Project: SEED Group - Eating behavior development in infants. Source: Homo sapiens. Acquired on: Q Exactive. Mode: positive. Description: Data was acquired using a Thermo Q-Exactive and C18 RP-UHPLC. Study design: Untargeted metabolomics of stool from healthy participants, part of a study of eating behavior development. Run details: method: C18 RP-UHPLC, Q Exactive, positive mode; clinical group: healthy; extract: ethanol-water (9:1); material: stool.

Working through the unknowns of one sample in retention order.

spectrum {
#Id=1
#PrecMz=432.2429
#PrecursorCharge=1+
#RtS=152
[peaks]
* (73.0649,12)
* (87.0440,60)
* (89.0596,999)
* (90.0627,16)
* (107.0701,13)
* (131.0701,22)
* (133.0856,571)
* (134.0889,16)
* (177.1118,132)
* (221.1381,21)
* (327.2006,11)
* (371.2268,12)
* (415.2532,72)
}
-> Tentative composition C17H38NO11+. Estimated probability 0.69.
Possible structures for C17H34O11 [M+NH4]+ (probability): O=C(O)OCCOCCOCCOCCOCCOCCOCCOCCO 49%; other 51%
Peak assignments: 87.0440 C4H7O2+; 89.0596 C4H9O2+; 177.1118 C8H17O4+

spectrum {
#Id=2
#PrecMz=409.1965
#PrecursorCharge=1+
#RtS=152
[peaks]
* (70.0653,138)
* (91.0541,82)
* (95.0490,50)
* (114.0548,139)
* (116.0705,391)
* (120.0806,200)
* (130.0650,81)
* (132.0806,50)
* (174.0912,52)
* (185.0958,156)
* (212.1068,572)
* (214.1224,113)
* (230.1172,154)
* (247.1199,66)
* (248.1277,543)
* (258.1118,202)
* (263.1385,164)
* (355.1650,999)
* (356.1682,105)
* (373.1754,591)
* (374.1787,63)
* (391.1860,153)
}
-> Likely formula C20H28N2O7 ([M+H]+, ion C20H29N2O7+). Likely class: Carboxylic acids and derivatives. Estimated probability 0.87.
Peak assignments: 70.0653 C4H8N+; 91.0541 C7H7+; 95.0490 C6H7O+; 114.0548 C5H8NO2+; 116.0705 C5H10NO2+; 120.0806 C8H10N+; 130.0650 C9H8N+; 132.0806 C9H10N+; 174.0912 C11H12NO+; 185.0958 C13H13O+; 212.1068 C14H14NO+; 214.1224 C14H16NO+; 230.1172 C14H16NO2+; 248.1277 C14H18NO3+; 258.1118 C15H16NO3+; 263.1385 C14H19N2O3+; 355.1650 C20H23N2O4+ (loss of 3 H2O); 373.1754 C20H25N2O5+ (loss of 2 H2O); 391.1860 C20H27N2O6+ (loss of H2O)

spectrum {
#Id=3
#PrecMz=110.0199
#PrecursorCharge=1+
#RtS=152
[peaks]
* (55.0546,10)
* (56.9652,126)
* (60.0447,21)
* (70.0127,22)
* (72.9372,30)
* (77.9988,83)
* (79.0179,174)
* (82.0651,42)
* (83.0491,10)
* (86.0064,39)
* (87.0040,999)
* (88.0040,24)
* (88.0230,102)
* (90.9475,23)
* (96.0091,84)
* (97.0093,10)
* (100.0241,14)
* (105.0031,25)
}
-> Probably not a sample metabolite as such: magnesium adduct ion, MgC2H4N3O+. This scan alone may not settle the call. Estimated probability 0.89.

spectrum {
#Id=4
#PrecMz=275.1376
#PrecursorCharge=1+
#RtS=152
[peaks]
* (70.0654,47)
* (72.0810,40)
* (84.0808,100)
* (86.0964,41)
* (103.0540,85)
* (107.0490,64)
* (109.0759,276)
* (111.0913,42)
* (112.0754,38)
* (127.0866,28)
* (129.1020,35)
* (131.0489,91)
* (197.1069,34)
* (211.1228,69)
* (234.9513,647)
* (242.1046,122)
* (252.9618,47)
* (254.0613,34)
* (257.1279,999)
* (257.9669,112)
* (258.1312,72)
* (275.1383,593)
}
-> Likely formula C15H18N2O3 ([M+H]+, ion C15H19N2O3+). Estimated probability 0.78.
Peak assignments: 70.0654 C4H8N+; 84.0808 C5H10N+; 86.0964 C5H12N+; 103.0540 C8H7+; 107.0490 C7H7O+; 109.0759 C6H9N2+; 111.0913 C6H11N2+; 131.0489 C9H7O+; 211.1228 C14H15N2+ (loss of CH2O2 + H2O); 242.1046 C14H14N2O2+•; 257.1279 C15H17N2O2+ (loss of H2O); 275.1383 precursor

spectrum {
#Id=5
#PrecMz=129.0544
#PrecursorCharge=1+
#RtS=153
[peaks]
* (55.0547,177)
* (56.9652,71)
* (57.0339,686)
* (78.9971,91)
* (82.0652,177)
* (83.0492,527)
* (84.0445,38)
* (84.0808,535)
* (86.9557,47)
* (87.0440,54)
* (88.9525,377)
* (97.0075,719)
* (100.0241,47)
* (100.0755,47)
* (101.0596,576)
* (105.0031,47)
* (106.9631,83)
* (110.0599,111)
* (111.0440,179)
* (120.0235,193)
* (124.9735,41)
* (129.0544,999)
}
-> Losses from the precursor: H2O to 111.0440, CO to 101.0596, CH2O2 to 83.0492, C2H2O3 to 55.0547. Fragments with one fitting formula: 87.0440 C4H7O2+, 84.0445 C4H6NO+, 57.0339 C3H5O+, 55.0547 C4H7+.

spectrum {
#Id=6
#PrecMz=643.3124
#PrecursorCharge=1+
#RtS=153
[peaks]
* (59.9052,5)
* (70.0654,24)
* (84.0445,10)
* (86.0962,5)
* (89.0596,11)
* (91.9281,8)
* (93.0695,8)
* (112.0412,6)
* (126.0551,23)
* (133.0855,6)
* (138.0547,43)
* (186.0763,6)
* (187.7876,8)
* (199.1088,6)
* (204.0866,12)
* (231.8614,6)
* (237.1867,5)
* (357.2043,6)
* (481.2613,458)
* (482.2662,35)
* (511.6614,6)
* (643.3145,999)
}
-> Tentative composition C26H52NaO16+. This scan alone may not settle the call. Estimated probability 0.69.
Peak assignments: 481.2613 C20H42NaO11+; 643.3145 precursor

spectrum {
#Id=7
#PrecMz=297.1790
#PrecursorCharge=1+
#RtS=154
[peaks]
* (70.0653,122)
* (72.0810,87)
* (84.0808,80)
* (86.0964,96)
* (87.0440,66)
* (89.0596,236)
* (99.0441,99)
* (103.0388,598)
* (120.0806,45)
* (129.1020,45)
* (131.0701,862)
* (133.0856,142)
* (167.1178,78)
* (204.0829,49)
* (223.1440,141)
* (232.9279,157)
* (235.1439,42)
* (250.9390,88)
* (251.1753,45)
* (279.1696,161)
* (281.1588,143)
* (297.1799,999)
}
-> Tentative composition C15H25N2O4+. Estimated probability 0.69.
Peak assignments: 70.0653 C4H8N+; 72.0810 C4H10N+; 84.0808 C5H10N+; 86.0964 C5H12N+; 87.0440 C4H7O2+; 99.0441 C5H7O2+; 103.0388 C4H7O3+; 120.0806 C8H10N+; 129.1020 C6H13N2O+; 131.0701 C6H11O3+; 167.1178 C9H15N2O+; 223.1440 C12H19N2O2+ (loss of C3H6O2); 235.1439 C13H19N2O2+ (loss of C2H6O2); 251.1753 C14H23N2O2+ (loss of CH2O2); 279.1696 C15H23N2O3+ (loss of H2O); 297.1799 precursor

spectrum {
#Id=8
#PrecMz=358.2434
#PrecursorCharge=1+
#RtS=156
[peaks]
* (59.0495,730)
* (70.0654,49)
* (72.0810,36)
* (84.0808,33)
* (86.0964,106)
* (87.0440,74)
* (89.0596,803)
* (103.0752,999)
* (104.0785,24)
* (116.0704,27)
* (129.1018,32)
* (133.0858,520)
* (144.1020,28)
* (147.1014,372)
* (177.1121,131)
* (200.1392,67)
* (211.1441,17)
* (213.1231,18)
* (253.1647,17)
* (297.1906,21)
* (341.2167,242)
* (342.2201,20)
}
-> [M+NH4]+ of C15H32O8, probably COCCOCCOCCOCCOCCOCCOCCO. Likely class: Organooxygen compounds. Estimated probability 0.78.
Possible structures for C15H32O8 [M+NH4]+ (probability): COCCOCCOCCOCCOCCOCCOCCO 78%; other 22%
Peak assignments: 59.0495 C3H7O+; 87.0440 C4H7O2+; 89.0596 C4H9O2+; 103.0752 C5H11O2+; 147.1014 C7H15O3+; 177.1121 C8H17O4+; 341.2167 C15H33O8+ (loss of NH3)

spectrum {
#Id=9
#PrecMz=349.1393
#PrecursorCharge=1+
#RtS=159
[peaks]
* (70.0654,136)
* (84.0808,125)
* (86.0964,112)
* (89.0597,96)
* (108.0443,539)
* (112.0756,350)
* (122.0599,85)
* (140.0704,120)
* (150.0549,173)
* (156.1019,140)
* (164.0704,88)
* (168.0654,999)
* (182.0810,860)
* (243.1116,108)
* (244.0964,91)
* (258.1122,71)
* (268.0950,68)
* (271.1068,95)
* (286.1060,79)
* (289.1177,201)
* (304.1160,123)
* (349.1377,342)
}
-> Likely formula C17H20N2O6 ([M+H]+, ion C17H21N2O6+). Estimated probability 0.77.
Peak assignments: 70.0654 C4H8N+; 84.0808 C5H10N+; 86.0964 C5H12N+; 89.0597 C4H9O2+; 108.0443 C6H6NO+; 112.0756 C6H10NO+; 122.0599 C7H8NO+; 140.0704 C7H10NO2+; 150.0549 C8H8NO2+; 156.1019 C8H14NO2+; 164.0704 C9H10NO2+; 168.0654 C8H10NO3+; 182.0810 C9H12NO3+; 243.1116 C14H15N2O2+; 244.0964 C14H14NO3+; 258.1122 C15H16NO3+ (loss of C2H5NO3); 268.0950 C16H14NO3+ (loss of CH7NO3); 271.1068 C15H15N2O3+ (loss of C2H6O3); 286.1060 C16H16NO4+ (loss of CH5NO2); 289.1177 C15H17N2O4+ (loss of C2H4O2); 304.1160 C16H18NO5+ (loss of CH3NO); 349.1377 precursor

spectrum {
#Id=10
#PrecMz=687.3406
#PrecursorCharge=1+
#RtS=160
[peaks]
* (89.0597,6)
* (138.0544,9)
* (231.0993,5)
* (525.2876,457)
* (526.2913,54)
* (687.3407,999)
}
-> Likely formula C28H56O17 ([M+Na]+, ion C28H56NaO17+). Estimated probability 0.78.
Possible structures for C28H56O17 [M+Na]+ (probability): OCCOCCOCCOCCOCCOCCOCCOCCOCCOCCOCCOC1OC(CO)C(O)C(O)C1O (in silico) 18%; other 82%
Peak assignments: 525.2876 C22H46NaO12+; 687.3407 precursor

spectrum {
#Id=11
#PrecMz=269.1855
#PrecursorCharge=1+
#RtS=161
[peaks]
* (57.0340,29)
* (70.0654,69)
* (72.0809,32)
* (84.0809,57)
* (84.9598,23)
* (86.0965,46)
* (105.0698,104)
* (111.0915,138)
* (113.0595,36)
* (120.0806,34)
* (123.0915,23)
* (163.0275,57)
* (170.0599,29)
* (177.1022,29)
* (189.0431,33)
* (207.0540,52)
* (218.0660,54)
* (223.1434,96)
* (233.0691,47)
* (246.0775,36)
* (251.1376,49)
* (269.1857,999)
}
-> Tentative composition C14H25N2O3+. Estimated probability 0.59.
Peak assignments: 57.0340 C3H5O+; 70.0654 C4H8N+; 72.0809 C4H10N+; 84.0809 C5H10N+; 86.0965 C5H12N+; 105.0698 C8H9+; 111.0915 C6H11N2+; 113.0595 C6H9O2+; 120.0806 C8H10N+; 123.0915 C7H11N2+; 223.1434 C12H19N2O2+ (loss of C2H6O); 269.1857 precursor

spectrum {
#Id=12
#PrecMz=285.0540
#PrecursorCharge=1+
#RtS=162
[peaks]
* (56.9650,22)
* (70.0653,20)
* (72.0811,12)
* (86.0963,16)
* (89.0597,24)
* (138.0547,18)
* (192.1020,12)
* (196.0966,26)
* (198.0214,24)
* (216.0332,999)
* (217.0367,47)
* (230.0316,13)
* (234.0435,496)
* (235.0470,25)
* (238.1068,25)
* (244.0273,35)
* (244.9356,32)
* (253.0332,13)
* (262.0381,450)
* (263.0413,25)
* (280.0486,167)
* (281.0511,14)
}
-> Probably not a sample metabolite as such: calcium adduct ion, CaC13H13N2O3+. Estimated probability 0.75.

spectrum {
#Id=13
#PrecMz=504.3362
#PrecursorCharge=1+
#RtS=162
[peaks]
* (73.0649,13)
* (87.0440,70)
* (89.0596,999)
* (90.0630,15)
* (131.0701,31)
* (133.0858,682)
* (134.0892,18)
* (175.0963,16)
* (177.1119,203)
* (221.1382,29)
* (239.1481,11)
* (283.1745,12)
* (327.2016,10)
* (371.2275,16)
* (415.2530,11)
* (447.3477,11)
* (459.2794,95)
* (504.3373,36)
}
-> Tentatively CCOCCOCCOCCOCCOCCOCCOCCOCCOCCOCCO (C22H46O11, [M+NH4]+). Likely class: Organooxygen compounds. Estimated probability 0.64.
Possible structures for C22H46O11 [M+NH4]+ (probability): CCOCCOCCOCCOCCOCCOCCOCCOCCOCCOCCO 64%; OCCOCCOCCOCCOCCCCOCCOCCOCCOCCOCCO 3%; other 33%
Peak assignments: 87.0440 C4H7O2+; 89.0596 C4H9O2+; 177.1119 C8H17O4+; 459.2794 C20H43O11+ (loss of C2H7N); 504.3373 precursor

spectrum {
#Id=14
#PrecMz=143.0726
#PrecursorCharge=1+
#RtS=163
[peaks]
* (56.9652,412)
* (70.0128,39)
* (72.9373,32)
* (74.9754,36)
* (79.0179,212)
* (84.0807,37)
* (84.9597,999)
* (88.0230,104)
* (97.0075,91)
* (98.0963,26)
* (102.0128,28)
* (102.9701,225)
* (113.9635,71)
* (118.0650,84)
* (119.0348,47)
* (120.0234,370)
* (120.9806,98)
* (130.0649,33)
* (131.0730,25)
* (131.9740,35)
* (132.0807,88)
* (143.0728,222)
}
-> Unknown.

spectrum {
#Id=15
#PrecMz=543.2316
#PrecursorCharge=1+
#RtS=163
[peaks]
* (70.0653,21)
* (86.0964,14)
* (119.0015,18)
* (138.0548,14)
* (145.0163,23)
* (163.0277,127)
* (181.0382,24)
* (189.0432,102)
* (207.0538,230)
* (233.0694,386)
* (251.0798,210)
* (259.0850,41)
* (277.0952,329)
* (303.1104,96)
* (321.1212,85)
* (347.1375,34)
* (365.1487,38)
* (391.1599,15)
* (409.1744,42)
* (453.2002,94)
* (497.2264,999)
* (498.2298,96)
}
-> Tentative composition C26H36N2NaO9+. Another ion of the same compound would help confirm this. Estimated probability 0.53.
Peak assignments: 189.0432 C11H6N2Na+; 303.1104 C17H16N2NaO2+; 321.1212 C17H18N2NaO3+; 497.2264 C25H34N2NaO7+ (loss of CH2O2)
